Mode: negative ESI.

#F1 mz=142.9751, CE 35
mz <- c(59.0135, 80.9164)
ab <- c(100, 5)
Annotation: Tentative composition C2H4ClO5-. This ion alone may not settle the call. (p = 0.65) The spectrum may be mixed. Retention 943 s.

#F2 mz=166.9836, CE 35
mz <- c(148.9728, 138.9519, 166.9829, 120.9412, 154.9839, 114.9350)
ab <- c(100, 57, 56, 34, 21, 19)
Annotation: Likely inorganic or metal-containing ion. (p = 0.65). Retention 943 s.

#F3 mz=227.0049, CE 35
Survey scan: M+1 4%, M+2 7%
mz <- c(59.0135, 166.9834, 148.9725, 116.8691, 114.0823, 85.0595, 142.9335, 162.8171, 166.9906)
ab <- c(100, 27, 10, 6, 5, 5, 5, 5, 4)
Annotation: Mass differences fit C2H4O2 to 166.9834. Formula candidates: C6H11O5S2- (48% of fragment height). Retention 945 s.

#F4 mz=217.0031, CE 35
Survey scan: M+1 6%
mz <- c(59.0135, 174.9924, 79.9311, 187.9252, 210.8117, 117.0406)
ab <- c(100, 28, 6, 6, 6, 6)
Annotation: Mass differences fit C2H2O to 174.9924. Formula candidates: C4H11O6P2- (62% of fragment height). Retention 943 s.

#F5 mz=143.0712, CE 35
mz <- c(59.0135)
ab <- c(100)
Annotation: Likely formula C7H12O3 ([M-H]-, ion C7H11O3-). (p = 0.89) The spectrum may be mixed. Retention 939 s.
Peak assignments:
  59.0135: C2H3O2- loss of C5H8O

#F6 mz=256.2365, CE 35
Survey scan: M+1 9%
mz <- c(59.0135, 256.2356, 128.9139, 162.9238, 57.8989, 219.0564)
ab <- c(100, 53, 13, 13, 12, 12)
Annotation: The ion is C16H31O2-. The selected precursor is its M+1 isotope peak. (p = 0.98). Retention 939 s.

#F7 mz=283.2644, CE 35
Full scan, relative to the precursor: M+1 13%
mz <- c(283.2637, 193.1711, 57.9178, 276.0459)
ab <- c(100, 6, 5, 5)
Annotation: Tentative composition C18H35O2-. This scan alone may not settle the call. Retention 943 s.

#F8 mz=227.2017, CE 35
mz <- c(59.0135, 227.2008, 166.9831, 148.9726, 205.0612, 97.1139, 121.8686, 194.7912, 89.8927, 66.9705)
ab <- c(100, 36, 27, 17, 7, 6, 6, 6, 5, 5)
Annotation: Likely formula C14H28O2 ([M-H]-, ion C14H27O2-). This scan alone may not settle the call. (p = 0.72) The spectrum may be mixed. Retention 941 s.
Chance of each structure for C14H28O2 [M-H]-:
  Dodecyl acetate, CCCCCCCCCCCCOC(C)=O 22%
  none of these 78%
Peak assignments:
  59.0135: C2H3O2-
  227.2008: C14H27O2- (precursor)

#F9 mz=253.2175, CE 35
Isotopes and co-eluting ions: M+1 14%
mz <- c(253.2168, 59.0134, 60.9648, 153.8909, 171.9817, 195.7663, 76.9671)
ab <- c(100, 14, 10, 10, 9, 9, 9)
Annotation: Tentative composition C16H29O2-. Retention 938 s.

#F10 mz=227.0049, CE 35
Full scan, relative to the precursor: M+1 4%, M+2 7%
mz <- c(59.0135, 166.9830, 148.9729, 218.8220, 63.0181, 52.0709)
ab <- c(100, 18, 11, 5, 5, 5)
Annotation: Mass differences fit C2H4O2 to 166.9830. Formula candidates: C6H11O5S2- (55% of fragment height). Retention 940 s.

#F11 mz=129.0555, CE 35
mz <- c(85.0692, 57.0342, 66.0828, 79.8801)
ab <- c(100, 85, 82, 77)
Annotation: The ion is C6H9O3-. This scan alone may not settle the call. Retention 941 s.

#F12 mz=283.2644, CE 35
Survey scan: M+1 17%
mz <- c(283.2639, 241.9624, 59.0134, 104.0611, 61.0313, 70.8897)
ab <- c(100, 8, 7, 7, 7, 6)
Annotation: Tentative composition C18H35O2-. Retention 938 s.

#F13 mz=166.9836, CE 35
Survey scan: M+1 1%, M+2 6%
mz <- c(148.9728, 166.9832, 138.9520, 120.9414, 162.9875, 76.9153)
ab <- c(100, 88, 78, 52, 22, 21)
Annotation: Likely inorganic or metal-containing ion. (p = 0.65). Retention 938 s.

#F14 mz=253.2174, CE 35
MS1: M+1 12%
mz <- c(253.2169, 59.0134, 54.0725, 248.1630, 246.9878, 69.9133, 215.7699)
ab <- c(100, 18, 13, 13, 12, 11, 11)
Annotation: Tentative composition C16H29O2-. Retention 943 s.

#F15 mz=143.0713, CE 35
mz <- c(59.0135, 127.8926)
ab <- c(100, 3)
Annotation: Likely formula C7H12O3 ([M-H]-, ion C7H11O3-). (p = 0.85) The spectrum may be mixed. Retention 945 s.
Peak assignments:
  59.0135: C2H3O2- loss of C5H8O

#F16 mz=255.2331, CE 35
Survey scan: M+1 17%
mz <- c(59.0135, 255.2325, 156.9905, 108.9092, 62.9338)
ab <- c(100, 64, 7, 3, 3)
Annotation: [M-H]- of C16H32O2; a weak lead is Palmitic acid, CCCCCCCCCCCCCCCC(=O)O or something close to it. (p = 0.53). Retention 941 s.
Chance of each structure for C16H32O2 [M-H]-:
  Palmitic acid, CCCCCCCCCCCCCCCC(=O)O 26%
  none of these 74%
Peak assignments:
  59.0135: C2H3O2-
  255.2325: C16H31O2- (precursor)

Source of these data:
Source: Vibrio cholerae
Acquired on: Thermo Fusion Orbitrap
Run details: strain: N16961 background; method: hilic neg; material: bacterial cells; sample source: Bacterial origin; factor: mutanat
Project: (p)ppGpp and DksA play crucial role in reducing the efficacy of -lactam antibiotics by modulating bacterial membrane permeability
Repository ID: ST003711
